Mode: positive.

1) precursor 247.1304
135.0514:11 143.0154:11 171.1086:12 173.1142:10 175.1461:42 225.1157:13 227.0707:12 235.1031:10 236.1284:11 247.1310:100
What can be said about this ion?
Ion formula C13H20NaO3+; adduct and structure open. This ion alone may not settle the call. RT = 4.9 min

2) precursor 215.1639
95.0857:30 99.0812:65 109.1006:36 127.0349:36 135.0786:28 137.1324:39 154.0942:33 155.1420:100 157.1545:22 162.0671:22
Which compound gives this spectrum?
Best ion formula, uncertain: C12H23O3+. Much of the strong signal is not assigned to this ion. RT = 4.9 min

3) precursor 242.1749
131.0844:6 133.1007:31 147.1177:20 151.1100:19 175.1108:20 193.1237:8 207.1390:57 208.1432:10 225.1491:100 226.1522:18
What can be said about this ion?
Best ion formula, uncertain: C13H24NO3+. RT = 5.0 min.
Peaks: 131.0844: C10H11+; 133.1007: C10H13+; 147.1177: C11H15+ (C2H9NO3 lost); 175.1108: C12H15O+ (CH9NO2 lost); 193.1237: C12H17O2+ (CH7NO lost); 207.1390: C13H19O2+ (H2O + NH3 lost); 225.1491: C13H21O3+ (NH3 lost)

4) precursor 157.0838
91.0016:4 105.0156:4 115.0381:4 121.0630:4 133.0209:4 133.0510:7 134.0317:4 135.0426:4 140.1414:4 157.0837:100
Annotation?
Precursor loses 2 H2O to 121.0630. RT = 5.0 min

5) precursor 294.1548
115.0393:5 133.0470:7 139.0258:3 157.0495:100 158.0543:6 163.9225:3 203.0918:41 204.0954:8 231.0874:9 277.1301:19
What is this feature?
Tentatively Triethyl citrate, CCOC(=O)CC(O)(CC(=O)OCC)C(=O)OCC or a related isomer (C12H20O7, [M+NH4]+). RT = 5.0 min.
Chance of each structure for C12H20O7 [M+NH4]+: Triethyl citrate, CCOC(=O)CC(O)(CC(=O)OCC)C(=O)OCC: 22%; CCOC(=O)C1OC(C)(OCC)OC1C(=O)OCC: 12%; CCOC(=O)C(O)C1CCC(C(O)C(=O)OCC)O1: 8%; triethyl 1-hydroxypropane-1,2,3-tricarboxylate, CCOC(=O)CC(C(=O)OCC)C(O)C(=O)OCC: 7%; diethyl 3-hydroxy-3-(2-methoxyacetyl)pentanedioate, CCOC(=O)CC(O)(CC(=O)OCC)C(=O)COC: 5%; none of these: 46%
Peaks: 115.0393: C5H7O3+; 157.0495: C7H9O4+; 203.0918: C9H15O5+ (C3H9NO2 lost); 231.0874: C10H15O6+ (C2H9NO lost); 277.1301: C12H21O7+ (NH3 lost)

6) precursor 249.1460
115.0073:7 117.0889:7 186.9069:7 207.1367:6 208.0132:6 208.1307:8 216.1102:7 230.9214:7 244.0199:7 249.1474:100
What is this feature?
Best ion formula, uncertain: C13H22NaO3+. This ion alone may not settle the call. RT = 5.0 min

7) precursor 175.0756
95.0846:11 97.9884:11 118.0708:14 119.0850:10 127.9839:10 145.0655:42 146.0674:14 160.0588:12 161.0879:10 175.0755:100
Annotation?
Best ion formula, uncertain: C11H11O2+. RT = 5.0 min

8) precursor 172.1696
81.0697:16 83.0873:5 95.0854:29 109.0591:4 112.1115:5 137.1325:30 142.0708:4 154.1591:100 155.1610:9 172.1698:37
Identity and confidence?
Likely formula C10H21NO ([M+H]+, ion C10H22NO+). A better scan would help confirm this. RT = 5.2 min.
Chance of each structure for C10H21NO [M+H]+: 3-(aminomethyl)-3,5,5-trimethylcyclohexan-1-ol, CC1(C)CC(O)CC(C)(CN)C1: 12%; 8-amino-2,6-dimethyloct-7-en-2-ol, CC(C=CN)CCCC(C)(C)O: 3%; none of these: 85%
Peaks: 81.0697: C6H9+ (C4H13NO lost); 95.0854: C7H11+ (C3H11NO lost); 112.1115: C7H14N+ (C3H8O lost); 137.1325: C10H17+ (H2O + NH3 lost); 154.1591: C10H20N+ (H2O lost); 172.1698: C10H22NO+ precursor

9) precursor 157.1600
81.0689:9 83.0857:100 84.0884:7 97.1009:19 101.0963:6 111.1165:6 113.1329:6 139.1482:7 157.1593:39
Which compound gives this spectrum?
Tentatively Menthol(-), CC1CCC(C(C)C)C(O)C1 (C10H20O, [M+H]+). RT = 5.2 min.
Chance of each structure: Menthol(-), CC1CCC(C(C)C)C(O)C1 as [M+H]+: 52%; 2,7-dimethyloctane-2,7-diol, CC(C)(O)CCCCC(C)(C)O as [M+H-H2O]+: 4%; Carvomenthol, CC(C)C1CCC(C)C(O)C1 as [M+H]+: 3%; none of these: 41%
Peaks: 81.0689: C6H9+ (C4H12O lost); 83.0857: C6H11+ (C4H10O lost); 97.1009: C7H13+ (C3H8O lost); 101.0963: C6H13O+ (C4H8 lost); 111.1165: C8H15+ (C2H6O lost); 113.1329: C8H17+ (C2H4O lost); 139.1482: C10H19+ (H2O lost); 157.1593: C10H21O+ precursor

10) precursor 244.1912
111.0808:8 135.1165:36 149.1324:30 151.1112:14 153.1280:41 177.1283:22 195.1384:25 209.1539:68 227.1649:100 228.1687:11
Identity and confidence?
Likely Methyl dihydrojasmonate, CCCCCC1C(=O)CCC1CC(=O)OC or a close isomer (C13H22O3, [M+NH4]+). RT = 5.4 min.
Chance of each structure for C13H22O3 [M+NH4]+: Methyl dihydrojasmonate, CCCCCC1C(=O)CCC1CC(=O)OC: 36%; methyl 2-(3-oxo-1-pentylcyclopentyl)acetate, CCCCCC1(CC(=O)OC)CCC(=O)C1: 4%; methyl 2-(5-tert-butyl-2-oxocyclohexyl)acetate, COC(=O)CC1CC(C(C)(C)C)CCC1=O: 3%; methyl (3S)-3-[(1S)-2-oxocyclopentyl]heptanoate, CCCCC(CC(=O)OC)C1CCCC1=O: 3%; none of these: 54%
Peaks: 111.0808: C7H11O+; 135.1165: C10H15+; 149.1324: C11H17+ (C2H9NO3 lost); 151.1112: C10H15O+ (C3H11NO2 lost); 153.1280: C10H17O+ (C3H9NO2 lost); 177.1283: C12H17O+ (CH9NO2 lost); 195.1384: C12H19O2+ (CH7NO lost); 209.1539: C13H21O2+ (H2O + NH3 lost); 227.1649: C13H23O3+ (NH3 lost)

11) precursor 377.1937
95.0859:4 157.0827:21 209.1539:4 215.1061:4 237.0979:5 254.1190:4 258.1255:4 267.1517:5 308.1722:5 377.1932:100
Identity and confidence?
Fragments with one fitting formula: 95.0859 C7H11+. RT = 5.4 min

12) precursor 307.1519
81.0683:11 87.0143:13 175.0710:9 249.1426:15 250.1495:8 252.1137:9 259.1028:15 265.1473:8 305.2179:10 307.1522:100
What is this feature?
Best ion formula, uncertain: C15H24NaO5+. The call may need more than this one scan. RT = 5.4 min

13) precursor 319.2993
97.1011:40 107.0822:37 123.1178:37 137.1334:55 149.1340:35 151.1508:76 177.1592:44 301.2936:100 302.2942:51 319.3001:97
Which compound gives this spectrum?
Best ion formula, uncertain: C22H39O+. Much of the strong signal is not assigned to this ion. RT = 5.4 min

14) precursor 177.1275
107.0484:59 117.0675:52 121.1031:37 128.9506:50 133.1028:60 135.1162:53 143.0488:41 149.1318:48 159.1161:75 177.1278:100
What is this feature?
Ion formula C12H17O+; adduct and structure open. RT = 5.4 min

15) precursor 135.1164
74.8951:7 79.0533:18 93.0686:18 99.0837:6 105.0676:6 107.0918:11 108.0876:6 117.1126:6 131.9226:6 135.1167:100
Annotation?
Best ion formula, uncertain: C10H15+. RT = 5.4 min

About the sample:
Species named by the depositors: Homo sapiens
MS platform: maXis
Material: personal beauty product
Method: UPLC-Q-TOF maXis positive mode
Title: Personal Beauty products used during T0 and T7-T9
